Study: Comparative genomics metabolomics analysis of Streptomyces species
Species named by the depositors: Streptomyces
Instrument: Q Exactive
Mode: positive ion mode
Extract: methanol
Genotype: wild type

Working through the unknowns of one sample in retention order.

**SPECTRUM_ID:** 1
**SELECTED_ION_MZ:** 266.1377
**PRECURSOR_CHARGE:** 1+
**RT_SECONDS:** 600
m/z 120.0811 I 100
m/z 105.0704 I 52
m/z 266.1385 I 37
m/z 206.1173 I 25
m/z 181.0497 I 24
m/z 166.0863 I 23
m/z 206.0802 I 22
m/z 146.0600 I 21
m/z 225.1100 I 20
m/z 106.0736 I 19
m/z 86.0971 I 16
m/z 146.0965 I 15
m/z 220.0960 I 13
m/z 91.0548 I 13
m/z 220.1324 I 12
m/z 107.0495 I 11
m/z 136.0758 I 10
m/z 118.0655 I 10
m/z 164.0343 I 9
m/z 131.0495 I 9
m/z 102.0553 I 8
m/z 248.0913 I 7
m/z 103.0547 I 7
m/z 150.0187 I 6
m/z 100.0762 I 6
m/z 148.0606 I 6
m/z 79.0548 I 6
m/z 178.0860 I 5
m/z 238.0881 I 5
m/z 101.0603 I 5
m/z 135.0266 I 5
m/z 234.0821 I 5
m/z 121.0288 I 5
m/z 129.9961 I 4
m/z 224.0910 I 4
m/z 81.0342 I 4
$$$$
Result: Tentative composition C14H20NO4+. The call may need more than this one scan. Estimated probability 0.64.
Annotated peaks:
- 266.1385 precursor
- 206.1173 C12H16NO2+ (loss of C2H4O2)
- 181.0497 C9H9O4+ (loss of C5H11N)
- 178.0860 C10H12NO2+ (loss of C4H8O2)
- 166.0863 C9H12NO2+
- 164.0343 C8H6NO3+
- 150.0187 C7H4NO3+
- 148.0606 C5H10NO4+
- 146.0965 C10H12N+
- 146.0600 C9H8NO+
- 136.0758 C8H10NO+
- 131.0495 C9H7O+
- 121.0288 C7H5O2+
- 120.0811 C8H10N+
- 118.0655 C8H8N+
- 107.0495 C7H7O+
- 105.0704 C8H9+
- 103.0547 C8H7+
- 102.0553 C4H8NO2+
- 101.0603 C5H9O2+
- 100.0762 C5H10NO+
- 91.0548 C7H7+
- 86.0971 C5H12N+
- 81.0342 C5H5O+
- 79.0548 C6H7+

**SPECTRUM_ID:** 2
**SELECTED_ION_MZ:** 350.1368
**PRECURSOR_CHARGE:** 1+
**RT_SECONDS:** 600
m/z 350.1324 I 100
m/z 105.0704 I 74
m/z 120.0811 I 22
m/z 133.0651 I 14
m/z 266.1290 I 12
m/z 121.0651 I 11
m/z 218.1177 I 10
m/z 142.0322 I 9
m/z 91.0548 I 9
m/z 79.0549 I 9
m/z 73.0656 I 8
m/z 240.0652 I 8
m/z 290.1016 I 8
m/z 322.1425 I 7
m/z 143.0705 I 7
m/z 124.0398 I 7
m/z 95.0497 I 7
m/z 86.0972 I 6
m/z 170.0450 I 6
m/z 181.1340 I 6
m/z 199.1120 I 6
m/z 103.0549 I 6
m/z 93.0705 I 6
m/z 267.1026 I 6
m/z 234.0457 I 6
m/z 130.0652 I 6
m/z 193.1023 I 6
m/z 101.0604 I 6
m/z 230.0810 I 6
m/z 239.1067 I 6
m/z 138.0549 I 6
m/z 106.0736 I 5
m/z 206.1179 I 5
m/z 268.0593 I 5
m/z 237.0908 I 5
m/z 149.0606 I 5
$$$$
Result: Small ions: 170.0450 C7H8NO4+, 143.0705 C7H11O3+, 138.0549 C7H8NO2+, 130.0652 C9H8N+, 124.0398 C6H6NO2+, 121.0651 C8H9O+, 120.0811 C8H10N+, 105.0704 C8H9+, 103.0549 C8H7+, 101.0604 C5H9O2+, 95.0497 C6H7O+, 93.0705 C7H9+, 91.0548 C7H7+, 79.0549 C6H7+.

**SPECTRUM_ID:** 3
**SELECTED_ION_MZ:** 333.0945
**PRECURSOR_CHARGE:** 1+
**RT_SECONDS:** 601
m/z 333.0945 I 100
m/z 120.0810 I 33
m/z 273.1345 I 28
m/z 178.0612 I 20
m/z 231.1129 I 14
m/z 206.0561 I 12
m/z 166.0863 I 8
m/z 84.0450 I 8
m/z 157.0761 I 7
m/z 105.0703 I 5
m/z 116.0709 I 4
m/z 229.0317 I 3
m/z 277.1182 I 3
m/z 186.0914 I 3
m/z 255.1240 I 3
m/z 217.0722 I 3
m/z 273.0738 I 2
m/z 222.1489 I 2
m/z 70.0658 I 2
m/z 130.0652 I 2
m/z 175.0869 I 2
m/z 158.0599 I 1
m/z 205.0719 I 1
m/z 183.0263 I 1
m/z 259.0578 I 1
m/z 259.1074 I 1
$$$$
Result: Small ions: 157.0761 C10H9N2+, 130.0652 C9H8N+, 120.0810 C8H10N+, 116.0709 C5H10NO2+, 105.0703 C8H9+, 84.0450 C4H6NO+, 70.0658 C4H8N+.

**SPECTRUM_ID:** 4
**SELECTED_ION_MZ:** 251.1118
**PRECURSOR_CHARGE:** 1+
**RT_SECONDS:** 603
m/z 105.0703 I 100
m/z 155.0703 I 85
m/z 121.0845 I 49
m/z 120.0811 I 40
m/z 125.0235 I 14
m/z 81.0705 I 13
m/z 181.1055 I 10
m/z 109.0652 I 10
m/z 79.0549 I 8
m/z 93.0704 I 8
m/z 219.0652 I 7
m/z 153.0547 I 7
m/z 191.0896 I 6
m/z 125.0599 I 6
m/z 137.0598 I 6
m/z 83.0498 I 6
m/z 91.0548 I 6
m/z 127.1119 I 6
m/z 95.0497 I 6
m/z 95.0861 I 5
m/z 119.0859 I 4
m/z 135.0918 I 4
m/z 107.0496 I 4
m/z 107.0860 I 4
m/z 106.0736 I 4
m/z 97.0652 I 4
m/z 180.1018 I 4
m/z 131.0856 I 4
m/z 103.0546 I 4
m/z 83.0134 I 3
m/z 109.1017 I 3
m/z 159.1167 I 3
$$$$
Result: Small ions: 127.1119 C8H15O+, 125.0599 C7H9O2+, 109.0652 C7H9O+, 105.0703 C8H9+, 95.0497 C6H7O+, 93.0704 C7H9+, 91.0548 C7H7+, 83.0498 C5H7O+, 81.0705 C6H9+, 79.0549 C6H7+.

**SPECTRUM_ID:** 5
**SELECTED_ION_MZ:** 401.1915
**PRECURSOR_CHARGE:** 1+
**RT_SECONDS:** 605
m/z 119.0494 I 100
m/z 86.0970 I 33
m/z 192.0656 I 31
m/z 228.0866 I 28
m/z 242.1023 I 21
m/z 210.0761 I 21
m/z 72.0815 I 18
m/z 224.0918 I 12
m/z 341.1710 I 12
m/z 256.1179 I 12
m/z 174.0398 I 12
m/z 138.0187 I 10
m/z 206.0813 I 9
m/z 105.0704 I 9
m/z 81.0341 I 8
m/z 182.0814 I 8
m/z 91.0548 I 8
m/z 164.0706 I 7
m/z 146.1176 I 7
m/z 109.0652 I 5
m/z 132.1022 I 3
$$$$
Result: Tentative composition C18H29N2O8+. Estimated probability 0.65.
Annotated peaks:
- 341.1710 C16H25N2O6+ (loss of C2H4O2)
- 256.1179 C12H18NO5+
- 242.1023 C11H16NO5+
- 228.0866 C10H14NO5+
- 224.0918 C11H14NO4+
- 210.0761 C10H12NO4+
- 206.0813 C11H12NO3+
- 192.0656 C10H10NO3+
- 182.0814 C9H12NO3+
- 174.0398 C6H8NO5+
- 164.0706 C9H10NO2+
- 146.1176 C7H16NO2+
- 138.0187 C6H4NO3+
- 119.0494 C8H7O+
- 109.0652 C7H9O+
- 105.0704 C8H9+
- 91.0548 C7H7+
- 86.0970 C5H12N+
- 81.0341 C5H5O+
- 72.0815 C4H10N+

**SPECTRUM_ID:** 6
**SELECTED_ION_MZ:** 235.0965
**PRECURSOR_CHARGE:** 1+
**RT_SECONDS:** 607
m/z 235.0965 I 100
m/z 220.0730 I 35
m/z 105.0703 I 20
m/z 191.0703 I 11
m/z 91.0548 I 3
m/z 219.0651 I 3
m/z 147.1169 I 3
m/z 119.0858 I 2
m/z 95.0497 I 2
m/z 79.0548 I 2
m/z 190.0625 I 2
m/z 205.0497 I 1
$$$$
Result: Ion formula C13H15O4+; adduct and structure open. This scan alone may not settle the call. Estimated probability 0.98.
Annotated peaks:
- 235.0965 precursor
- 220.0730 C12H12O4+•
- 219.0651 C12H11O4+ (loss of CH4)
- 191.0703 C11H11O3+ (loss of C2H4O)
- 147.1169 C11H15+ (loss of C2O4)
- 119.0858 C9H11+
- 105.0703 C8H9+
- 95.0497 C6H7O+
- 91.0548 C7H7+
- 79.0548 C6H7+

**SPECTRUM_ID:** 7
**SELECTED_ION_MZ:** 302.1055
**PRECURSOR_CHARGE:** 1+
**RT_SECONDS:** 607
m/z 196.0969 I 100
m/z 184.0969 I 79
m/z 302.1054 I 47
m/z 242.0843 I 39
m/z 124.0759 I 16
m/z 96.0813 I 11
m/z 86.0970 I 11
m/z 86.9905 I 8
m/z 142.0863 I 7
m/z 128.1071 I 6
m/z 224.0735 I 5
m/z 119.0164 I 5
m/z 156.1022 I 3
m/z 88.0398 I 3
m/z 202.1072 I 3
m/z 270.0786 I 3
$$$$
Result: Tentative composition C13H20NO5S+. Estimated probability 0.60.
Annotated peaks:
- 302.1054 precursor
- 242.0843 C11H16NO3S+ (loss of C2H4O2)
- 224.0735 C11H14NO2S+ (loss of C2H6O3)
- 196.0969 C10H14NO3+
- 184.0969 C9H14NO3+
- 142.0863 C7H12NO2+
- 128.1071 C7H14NO+
- 124.0759 C7H10NO+
- 119.0164 C4H7O2S+
- 96.0813 C6H10N+
- 86.9905 C3H3OS+
- 86.0970 C5H12N+

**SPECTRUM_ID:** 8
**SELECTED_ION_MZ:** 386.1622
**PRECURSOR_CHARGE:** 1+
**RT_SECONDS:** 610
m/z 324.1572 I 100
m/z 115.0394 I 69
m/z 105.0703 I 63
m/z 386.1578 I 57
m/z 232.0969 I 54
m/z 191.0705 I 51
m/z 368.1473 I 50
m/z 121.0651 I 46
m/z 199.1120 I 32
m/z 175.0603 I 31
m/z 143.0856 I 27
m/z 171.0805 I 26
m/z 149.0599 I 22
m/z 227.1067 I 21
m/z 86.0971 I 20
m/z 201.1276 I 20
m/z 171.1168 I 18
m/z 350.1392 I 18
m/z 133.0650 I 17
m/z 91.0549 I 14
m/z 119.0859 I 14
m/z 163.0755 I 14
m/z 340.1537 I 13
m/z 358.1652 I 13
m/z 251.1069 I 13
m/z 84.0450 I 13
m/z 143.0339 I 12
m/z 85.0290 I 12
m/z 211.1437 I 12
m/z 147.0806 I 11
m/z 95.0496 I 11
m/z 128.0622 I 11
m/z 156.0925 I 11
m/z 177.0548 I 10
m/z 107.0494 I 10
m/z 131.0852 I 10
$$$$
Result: Small ions: 171.1168 C13H15+, 143.0856 C11H11+, 121.0651 C8H9O+, 119.0859 C9H11+, 115.0394 C5H7O3+, 107.0494 C7H7O+, 105.0703 C8H9+, 95.0496 C6H7O+, 91.0549 C7H7+, 86.0971 C5H12N+, 85.0290 C4H5O2+, 84.0450 C4H6NO+. Ranked ion formulas (unconfirmed): C18H28NO6S+ (90% of fragment height).

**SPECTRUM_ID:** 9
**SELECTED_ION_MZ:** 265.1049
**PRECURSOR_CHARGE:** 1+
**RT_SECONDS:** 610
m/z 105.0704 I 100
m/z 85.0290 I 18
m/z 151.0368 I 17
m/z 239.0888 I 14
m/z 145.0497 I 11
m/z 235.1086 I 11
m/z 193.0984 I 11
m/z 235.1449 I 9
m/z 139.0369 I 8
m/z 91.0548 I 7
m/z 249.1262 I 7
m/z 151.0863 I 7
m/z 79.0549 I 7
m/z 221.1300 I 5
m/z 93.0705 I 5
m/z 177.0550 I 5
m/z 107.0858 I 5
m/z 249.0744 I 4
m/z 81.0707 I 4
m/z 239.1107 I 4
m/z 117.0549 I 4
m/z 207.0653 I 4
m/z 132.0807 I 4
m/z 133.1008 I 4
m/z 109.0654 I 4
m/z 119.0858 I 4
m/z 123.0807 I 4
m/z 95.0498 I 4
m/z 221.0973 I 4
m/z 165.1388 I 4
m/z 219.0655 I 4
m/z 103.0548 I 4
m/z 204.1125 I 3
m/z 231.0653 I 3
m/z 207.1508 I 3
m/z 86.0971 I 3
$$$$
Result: Tentative composition C12H18NaO5+. Estimated probability 0.84.
Annotated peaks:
- 249.0744 C11H14NaO5+ (loss of CH4)
- 239.0888 C10H16NaO5+ (loss of C2H2)
- 177.0550 C10H9O3+ (loss of C2H9NaO2)
- 151.0368 C6H8NaO3+
- 145.0497 C6H9O4+
- 139.0369 C5H8NaO3+
- 117.0549 C5H9O3+
- 107.0858 C8H11+
- 105.0704 C8H9+
- 93.0705 C7H9+
- 91.0548 C7H7+
- 85.0290 C4H5O2+
- 81.0707 C6H9+
- 79.0549 C6H7+

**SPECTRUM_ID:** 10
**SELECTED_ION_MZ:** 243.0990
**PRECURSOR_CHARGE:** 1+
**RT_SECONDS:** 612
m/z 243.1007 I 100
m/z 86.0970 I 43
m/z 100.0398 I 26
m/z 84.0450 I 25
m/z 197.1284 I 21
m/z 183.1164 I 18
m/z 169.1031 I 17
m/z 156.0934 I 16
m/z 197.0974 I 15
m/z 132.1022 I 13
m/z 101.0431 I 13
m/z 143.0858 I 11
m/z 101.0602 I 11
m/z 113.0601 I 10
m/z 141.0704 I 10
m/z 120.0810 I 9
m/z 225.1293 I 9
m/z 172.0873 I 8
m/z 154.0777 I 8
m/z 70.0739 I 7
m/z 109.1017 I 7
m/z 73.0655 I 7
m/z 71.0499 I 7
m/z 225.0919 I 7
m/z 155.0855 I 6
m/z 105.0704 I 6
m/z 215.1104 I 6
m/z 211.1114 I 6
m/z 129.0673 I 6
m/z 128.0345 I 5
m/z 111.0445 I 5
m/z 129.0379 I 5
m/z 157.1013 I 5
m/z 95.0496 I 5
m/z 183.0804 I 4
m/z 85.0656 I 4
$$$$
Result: Small ions: 172.0873 C10H10N3+, 157.1013 C12H13+, 143.0858 C11H11+, 132.1022 C6H14NO2+, 128.0345 C5H6NO3+, 120.0810 C8H10N+, 113.0601 C6H9O2+, 111.0445 C6H7O2+, 109.1017 C8H13+, 105.0704 C8H9+, 101.0602 C5H9O2+, 100.0398 C4H6NO2+, 95.0496 C6H7O+, 86.0970 C5H12N+, 84.0450 C4H6NO+, 73.0655 C4H9O+.

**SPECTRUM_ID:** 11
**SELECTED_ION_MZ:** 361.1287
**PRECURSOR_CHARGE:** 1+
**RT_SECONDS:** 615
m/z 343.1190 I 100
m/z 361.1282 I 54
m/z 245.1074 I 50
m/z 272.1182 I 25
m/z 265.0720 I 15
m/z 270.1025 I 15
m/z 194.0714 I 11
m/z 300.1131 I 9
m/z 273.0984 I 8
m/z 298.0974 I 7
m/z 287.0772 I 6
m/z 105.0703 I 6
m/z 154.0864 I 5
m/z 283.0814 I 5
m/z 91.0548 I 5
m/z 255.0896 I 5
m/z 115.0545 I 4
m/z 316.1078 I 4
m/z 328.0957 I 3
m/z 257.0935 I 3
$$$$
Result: Neutral losses: H2O to 343.1190. Small ions: 154.0864 C8H12NO2+, 105.0703 C8H9+. Ranked ion formulas (unconfirmed): C20H17N4O3+ (93% of fragment height).

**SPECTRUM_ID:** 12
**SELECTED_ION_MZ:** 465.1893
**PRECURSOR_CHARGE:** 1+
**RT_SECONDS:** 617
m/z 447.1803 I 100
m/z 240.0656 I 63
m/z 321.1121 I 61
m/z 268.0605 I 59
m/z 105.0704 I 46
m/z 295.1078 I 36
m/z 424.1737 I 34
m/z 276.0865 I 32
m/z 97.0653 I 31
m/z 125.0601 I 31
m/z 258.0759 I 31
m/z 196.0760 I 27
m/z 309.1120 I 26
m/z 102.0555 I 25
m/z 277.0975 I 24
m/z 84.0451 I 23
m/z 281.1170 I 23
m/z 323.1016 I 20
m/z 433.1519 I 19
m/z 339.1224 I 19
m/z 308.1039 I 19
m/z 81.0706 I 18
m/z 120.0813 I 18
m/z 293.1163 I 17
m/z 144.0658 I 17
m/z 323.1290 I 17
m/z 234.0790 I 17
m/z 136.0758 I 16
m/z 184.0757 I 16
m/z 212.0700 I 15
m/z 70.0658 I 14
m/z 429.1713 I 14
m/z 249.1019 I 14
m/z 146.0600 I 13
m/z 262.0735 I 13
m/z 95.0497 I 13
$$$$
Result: Neutral losses: H2O to 447.1803. Small ions: 144.0658 C6H10NO3+, 136.0758 C8H10NO+, 125.0601 C7H9O2+, 120.0813 C8H10N+, 105.0704 C8H9+, 102.0555 C4H8NO2+, 97.0653 C6H9O+, 95.0497 C6H7O+, 84.0451 C4H6NO+, 81.0706 C6H9+, 70.0658 C4H8N+. Ranked ion formulas (unconfirmed): C21H30N4O6P+ (91% of fragment height).

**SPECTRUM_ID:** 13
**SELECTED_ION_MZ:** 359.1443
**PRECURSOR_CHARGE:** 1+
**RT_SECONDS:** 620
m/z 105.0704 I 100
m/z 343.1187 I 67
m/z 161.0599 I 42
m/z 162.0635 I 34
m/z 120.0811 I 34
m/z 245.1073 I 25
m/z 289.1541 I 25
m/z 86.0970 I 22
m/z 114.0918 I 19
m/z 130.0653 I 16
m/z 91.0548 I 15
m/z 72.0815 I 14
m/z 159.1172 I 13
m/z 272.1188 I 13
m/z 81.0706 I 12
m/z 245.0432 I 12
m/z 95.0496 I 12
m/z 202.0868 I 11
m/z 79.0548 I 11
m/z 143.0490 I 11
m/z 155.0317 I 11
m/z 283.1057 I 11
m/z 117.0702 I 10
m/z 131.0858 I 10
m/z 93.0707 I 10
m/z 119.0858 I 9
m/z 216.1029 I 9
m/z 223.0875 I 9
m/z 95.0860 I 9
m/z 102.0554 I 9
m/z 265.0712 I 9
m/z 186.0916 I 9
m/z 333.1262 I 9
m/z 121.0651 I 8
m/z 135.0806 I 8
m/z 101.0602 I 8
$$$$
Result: Likely formula C15H22N2O8 ([M+H]+, ion C15H23N2O8+). This scan alone may not settle the call. Estimated probability 0.73.
Annotated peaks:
- 283.1057 C13H17NO6+•
- 265.0712 C13H13O6+ (loss of C2H10N2O2)
- 223.0875 C14H11N2O+
- 216.1029 C13H14NO2+
- 202.0868 C12H12NO2+
- 186.0916 C12H12NO+
- 161.0599 C10H9O2+
- 159.1172 C12H15+
- 143.0490 C10H7O+
- 135.0806 C9H11O+
- 131.0858 C10H11+
- 130.0653 C9H8N+
- 121.0651 C8H9O+
- 120.0811 C8H10N+
- 119.0858 C9H11+
- 117.0702 C9H9+
- 114.0918 C6H12NO+
- 105.0704 C8H9+
- 102.0554 C4H8NO2+
- 101.0602 C5H9O2+
- 95.0860 C7H11+
- 95.0496 C6H7O+
- 93.0707 C7H9+
- 91.0548 C7H7+
- 86.0970 C5H12N+
- 81.0706 C6H9+
- 79.0548 C6H7+
- 72.0815 C4H10N+

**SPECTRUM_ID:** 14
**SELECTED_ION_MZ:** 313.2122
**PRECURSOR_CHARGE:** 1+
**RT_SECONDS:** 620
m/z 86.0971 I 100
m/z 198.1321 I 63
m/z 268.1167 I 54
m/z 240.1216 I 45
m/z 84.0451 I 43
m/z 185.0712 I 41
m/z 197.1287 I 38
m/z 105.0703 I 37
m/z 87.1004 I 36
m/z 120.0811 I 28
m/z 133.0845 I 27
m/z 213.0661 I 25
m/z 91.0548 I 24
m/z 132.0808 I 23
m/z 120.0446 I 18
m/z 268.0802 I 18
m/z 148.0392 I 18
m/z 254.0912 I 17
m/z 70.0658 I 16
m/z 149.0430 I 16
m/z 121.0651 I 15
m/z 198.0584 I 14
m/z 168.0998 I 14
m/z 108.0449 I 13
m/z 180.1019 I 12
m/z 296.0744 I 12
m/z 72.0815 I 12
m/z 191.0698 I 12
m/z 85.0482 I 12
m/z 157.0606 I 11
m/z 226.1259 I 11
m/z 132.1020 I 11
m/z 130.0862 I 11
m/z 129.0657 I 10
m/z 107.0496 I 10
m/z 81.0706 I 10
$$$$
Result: Tentative composition C16H29N2O4+. Estimated probability 0.67.
Annotated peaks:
- 197.1287 C10H17N2O2+
- 180.1019 C10H14NO2+
- 157.0606 C6H9N2O3+
- 148.0392 C8H6NO2+
- 132.1020 C6H14NO2+
- 132.0808 C9H10N+
- 130.0862 C6H12NO2+
- 129.0657 C5H9N2O2+
- 121.0651 C8H9O+
- 120.0811 C8H10N+
- 120.0446 C7H6NO+
- 108.0449 C6H6NO+
- 107.0496 C7H7O+
- 105.0703 C8H9+
- 91.0548 C7H7+
- 86.0971 C5H12N+
- 84.0451 C4H6NO+
- 81.0706 C6H9+
- 72.0815 C4H10N+
- 70.0658 C4H8N+

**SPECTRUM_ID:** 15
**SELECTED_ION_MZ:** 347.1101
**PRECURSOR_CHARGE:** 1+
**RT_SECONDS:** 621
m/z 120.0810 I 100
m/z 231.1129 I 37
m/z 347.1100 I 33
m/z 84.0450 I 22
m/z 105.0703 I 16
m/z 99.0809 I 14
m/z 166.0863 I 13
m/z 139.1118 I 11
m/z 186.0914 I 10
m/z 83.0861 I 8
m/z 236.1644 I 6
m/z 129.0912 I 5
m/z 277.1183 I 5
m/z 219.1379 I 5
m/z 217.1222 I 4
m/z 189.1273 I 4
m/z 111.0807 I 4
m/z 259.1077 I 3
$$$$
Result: Small ions: 139.1118 C9H15O+, 129.0912 C7H13O2+, 120.0810 C8H10N+, 105.0703 C8H9+, 99.0809 C6H11O+, 84.0450 C4H6NO+, 83.0861 C6H11+.

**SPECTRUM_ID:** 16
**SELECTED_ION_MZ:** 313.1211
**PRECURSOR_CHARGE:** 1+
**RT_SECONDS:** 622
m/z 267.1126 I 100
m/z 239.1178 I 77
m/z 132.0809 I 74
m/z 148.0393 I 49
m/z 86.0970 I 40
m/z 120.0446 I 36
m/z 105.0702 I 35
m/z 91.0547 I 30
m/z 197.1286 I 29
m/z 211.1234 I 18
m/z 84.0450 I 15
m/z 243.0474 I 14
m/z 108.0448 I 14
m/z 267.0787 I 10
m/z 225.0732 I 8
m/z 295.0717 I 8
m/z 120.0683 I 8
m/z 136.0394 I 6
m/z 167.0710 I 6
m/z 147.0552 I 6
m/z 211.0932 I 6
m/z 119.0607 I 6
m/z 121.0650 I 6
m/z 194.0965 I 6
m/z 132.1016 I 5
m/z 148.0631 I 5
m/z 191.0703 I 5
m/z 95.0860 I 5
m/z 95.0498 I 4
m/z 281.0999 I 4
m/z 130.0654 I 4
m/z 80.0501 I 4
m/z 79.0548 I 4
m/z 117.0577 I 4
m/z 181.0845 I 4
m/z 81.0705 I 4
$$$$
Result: Neutral losses: C2H6O to 267.0787. Small ions: 167.0710 C9H11O3+, 147.0552 C8H7N2O+, 132.0809 C9H10N+, 121.0650 C8H9O+, 119.0607 C7H7N2+, 108.0448 C6H6NO+, 105.0702 C8H9+, 91.0547 C7H7+, 86.0970 C5H12N+, 84.0450 C4H6NO+.
